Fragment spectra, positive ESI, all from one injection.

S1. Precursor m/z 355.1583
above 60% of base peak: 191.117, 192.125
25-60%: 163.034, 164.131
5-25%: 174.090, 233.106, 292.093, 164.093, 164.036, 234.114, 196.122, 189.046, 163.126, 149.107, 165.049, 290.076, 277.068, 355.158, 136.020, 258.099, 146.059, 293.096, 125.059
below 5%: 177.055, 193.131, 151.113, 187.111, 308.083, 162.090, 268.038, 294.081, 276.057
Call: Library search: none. No confident formula. Fragments with one fitting formula: 164.093 C7H10N5+, 149.107 C9H13N2+, 125.059 C7H9O2+. Eluted at 4.5 min.

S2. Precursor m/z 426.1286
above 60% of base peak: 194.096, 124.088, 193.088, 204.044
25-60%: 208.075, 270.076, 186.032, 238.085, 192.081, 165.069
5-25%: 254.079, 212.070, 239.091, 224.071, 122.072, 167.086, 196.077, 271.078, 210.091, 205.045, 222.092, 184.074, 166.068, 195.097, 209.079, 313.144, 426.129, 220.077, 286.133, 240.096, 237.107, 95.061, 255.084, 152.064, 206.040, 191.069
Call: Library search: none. No confident formula. Fragments with one fitting formula: 167.086 C13H11+, 122.072 C6H8N3+. Eluted at 4.6 min.

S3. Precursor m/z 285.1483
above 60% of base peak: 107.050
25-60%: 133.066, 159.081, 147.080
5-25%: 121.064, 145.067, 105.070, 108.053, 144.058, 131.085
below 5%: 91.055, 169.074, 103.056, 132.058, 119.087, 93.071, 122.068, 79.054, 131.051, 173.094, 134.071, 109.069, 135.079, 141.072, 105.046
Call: Peaks explained: 133.066 C9H9O+, 107.050 C7H7O+. [M+H-H2O]+ of C18H22O4; best candidate, uncertain: Enterodiol, OCC(Cc1cccc(O)c1)C(CO)Cc1cccc(O)c1. Eluted at 4.0 min.
Structure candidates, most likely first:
  Enterodiol, OCC(Cc1cccc(O)c1)C(CO)Cc1cccc(O)c1 as [M+H-H2O]+, p=0.65
  Oc1cccc(CC2COCC2Cc2cccc(O)c2)c1 as [M+H]+, p=0.21
  other, p=0.14

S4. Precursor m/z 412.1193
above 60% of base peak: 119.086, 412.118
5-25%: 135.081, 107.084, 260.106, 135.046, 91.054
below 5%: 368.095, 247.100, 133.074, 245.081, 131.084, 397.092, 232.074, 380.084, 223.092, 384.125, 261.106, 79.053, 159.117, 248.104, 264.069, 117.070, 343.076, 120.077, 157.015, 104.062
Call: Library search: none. No confident formula. Fragments with one fitting formula: 135.081 C9H11O+, 119.086 C9H11+, 91.054 C7H7+. Eluted at 6.0 min.

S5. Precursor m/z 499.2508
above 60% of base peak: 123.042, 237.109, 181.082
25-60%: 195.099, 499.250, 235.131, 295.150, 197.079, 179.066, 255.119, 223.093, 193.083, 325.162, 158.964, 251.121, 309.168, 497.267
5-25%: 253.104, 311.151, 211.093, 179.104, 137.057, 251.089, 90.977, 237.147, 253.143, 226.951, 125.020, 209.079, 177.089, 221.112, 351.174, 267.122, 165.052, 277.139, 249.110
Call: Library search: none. No confident formula. Eluted at 11.2 min.

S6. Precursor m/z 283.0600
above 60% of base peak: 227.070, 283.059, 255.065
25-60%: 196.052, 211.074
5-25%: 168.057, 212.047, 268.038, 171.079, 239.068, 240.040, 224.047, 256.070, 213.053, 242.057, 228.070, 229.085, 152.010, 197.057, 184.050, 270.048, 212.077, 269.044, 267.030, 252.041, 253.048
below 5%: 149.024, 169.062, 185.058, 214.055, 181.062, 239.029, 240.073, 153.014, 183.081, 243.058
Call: Main product ions: 269.044 C15H9O5+, 255.065 C15H11O4+, 227.070 C14H11O3+, 149.024 C8H5O3+. [M+H]+ of C16H10O5; a weak lead is 9-O-Methylcoumestrol, COc1ccc2c(c1)oc1c3ccc(O)cc3oc(=O)c21 or something close to it. Class: Isoflavonoids. Eluted at 5.4 min.
Structure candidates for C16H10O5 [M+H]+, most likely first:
  9-O-Methylcoumestrol, COc1ccc2c(c1)oc1c3ccc(O)cc3oc(=O)c21, p=0.27
  3-O-Methylcoumestrol, COc1ccc2c(c1)oc(=O)c1c3ccc(O)cc3oc21, p=0.13
  8-hydroxy-3-methoxy-[1]benzofuro[3,2-c]chromen-6-one, COc1ccc2c(c1)oc(=O)c1c3cc(O)ccc3oc21, p=0.09
  other, p=0.51

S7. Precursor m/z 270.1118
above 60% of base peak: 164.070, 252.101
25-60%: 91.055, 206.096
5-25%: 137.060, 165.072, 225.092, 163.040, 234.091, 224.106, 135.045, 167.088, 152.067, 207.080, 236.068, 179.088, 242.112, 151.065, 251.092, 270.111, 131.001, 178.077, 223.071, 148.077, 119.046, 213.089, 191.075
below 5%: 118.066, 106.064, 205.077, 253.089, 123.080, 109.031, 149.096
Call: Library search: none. No confident formula. Neutral losses: H2O to 252.101, 2 H2O to 234.091, CH3NO to 225.092, CH2O2 + H2O to 206.096. Fragments with one fitting formula: 137.060 C8H9O2+. Eluted at 3.8 min.

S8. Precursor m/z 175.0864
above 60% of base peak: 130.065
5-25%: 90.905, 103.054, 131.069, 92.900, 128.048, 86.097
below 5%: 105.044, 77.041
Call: Ion formula probably C10H11N2O+. The call may need more than this one scan. Eluted at 2.7 min.
Structure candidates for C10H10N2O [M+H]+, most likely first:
  indole-3-acetamide, NC(=O)Cc1c[nH]c2ccccc12, p=0.23
  N-(1H-indol-3-ylmethyl)formamide, O=CNCc1c[nH]c2ccccc12, p=0.05
  other, p=0.72

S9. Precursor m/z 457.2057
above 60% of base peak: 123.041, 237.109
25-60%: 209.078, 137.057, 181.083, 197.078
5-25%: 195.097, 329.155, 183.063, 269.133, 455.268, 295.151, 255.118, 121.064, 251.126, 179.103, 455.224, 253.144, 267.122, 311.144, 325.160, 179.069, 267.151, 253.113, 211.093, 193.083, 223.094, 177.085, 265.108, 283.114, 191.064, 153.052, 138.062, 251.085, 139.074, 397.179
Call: Ion formula probably C20H34NaO10+. This scan alone may not settle the call. Eluted at 10.6 min.

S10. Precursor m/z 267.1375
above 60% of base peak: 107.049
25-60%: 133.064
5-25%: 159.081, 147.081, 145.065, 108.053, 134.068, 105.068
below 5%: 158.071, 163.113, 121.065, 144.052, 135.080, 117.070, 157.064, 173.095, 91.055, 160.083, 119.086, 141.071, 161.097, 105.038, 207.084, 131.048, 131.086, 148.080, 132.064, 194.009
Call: Fragments: 159.081 C11H11O+, 147.081 C10H11O+, 145.065 C10H9O+, 133.064 C9H9O+, 107.049 C7H7O+. Ion C18H19O2+, likely [M+H]+ of C18H18O2; structure open. Eluted at 4.0 min.
Structure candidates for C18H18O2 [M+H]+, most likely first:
  4b,5,6,10b,11,12-hexahydrochrysene-2,8-diol, Oc1ccc2c(c1)CCC1c3ccc(O)cc3CCC21, p=0.08
  Oc1ccc2c(c1)CCC1(C2)Cc2ccc(O)cc2C1, p=0.05
  Oc1ccc2c(c1)CC1(CC2)Cc2ccc(O)cc2C1, p=0.04
  other, p=0.83

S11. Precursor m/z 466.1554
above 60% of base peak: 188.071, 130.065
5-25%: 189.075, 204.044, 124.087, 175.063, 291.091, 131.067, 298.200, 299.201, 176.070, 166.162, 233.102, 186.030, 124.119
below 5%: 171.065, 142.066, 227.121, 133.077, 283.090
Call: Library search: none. No confident formula. Fragments with one fitting formula: 130.065 C9H8N+, 124.087 C6H10N3+. Commonly read as 130.065 (indole methylene), though other structures fit. Eluted at 4.6 min.

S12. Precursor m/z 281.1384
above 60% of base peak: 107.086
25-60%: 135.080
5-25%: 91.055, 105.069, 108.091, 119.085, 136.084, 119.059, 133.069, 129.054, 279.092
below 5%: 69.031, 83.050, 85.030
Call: Composition C15H21O5+; not identified further. This scan alone may not settle the call. Eluted at 5.8 min.

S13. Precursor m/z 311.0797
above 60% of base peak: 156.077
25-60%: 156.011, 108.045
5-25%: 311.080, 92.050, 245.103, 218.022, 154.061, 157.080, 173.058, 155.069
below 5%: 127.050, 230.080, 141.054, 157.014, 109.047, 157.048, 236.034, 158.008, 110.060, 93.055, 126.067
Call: Likely Sulfadimethoxine, COc1cc(NS(=O)(=O)c2ccc(N)cc2)nc(OC)n1 (C12H14N4O4S, [M+H]+). Class: Benzene and substituted derivatives. Eluted at 3.9 min.
Structure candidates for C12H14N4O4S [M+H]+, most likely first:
  Sulfadimethoxine, COc1cc(NS(=O)(=O)c2ccc(N)cc2)nc(OC)n1, p=0.79
  sulphamoprine, COc1cc(OC)nc(NS(=O)(=O)c2ccc(N)cc2)n1, p=0.09
  Sulfadoxine, COc1ncnc(NS(=O)(=O)c2ccc(N)cc2)c1OC, p=0.05
  other, p=0.07

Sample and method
MS platform: maXis
Preparation in this study: Serum extracted with methanol; C18 reversed-phase UHPLC on Bruker maXis Q-TOF, positive mode LC-MS/MS.
Run details: run type: standard
Data set: SD Zoo - Rhino serum - 2020
Repository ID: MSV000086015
